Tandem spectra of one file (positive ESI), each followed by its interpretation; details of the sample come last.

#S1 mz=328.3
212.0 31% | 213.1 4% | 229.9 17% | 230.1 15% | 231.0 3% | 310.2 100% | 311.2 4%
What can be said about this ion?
Tentative composition C20H42NO2+. It comes off at 917 s.

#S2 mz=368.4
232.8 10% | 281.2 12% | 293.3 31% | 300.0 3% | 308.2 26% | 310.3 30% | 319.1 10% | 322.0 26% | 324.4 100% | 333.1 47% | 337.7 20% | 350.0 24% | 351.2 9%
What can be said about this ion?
Tentative composition C25H54N+. It comes off at 2389 s.

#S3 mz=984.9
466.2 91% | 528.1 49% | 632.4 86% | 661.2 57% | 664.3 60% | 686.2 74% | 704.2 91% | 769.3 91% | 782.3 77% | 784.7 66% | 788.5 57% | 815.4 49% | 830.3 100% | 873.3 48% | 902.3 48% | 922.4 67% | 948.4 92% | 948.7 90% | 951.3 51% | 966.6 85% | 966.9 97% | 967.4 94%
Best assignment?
Tentative composition C63H118NO6+. It comes off at 2112 s.

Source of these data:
Organism: Salinispora
MS platform: amaZon X
Preparation in this study: Crude extracts of Salinispora cultures analysed by LC-MS/MS in positive mode on an amaZon X ion-trap instrument.
Run details: method: positive mode, amaZon X ion trap; material: crude extract of culture
Data set: Salinispora species from Brazil
Repository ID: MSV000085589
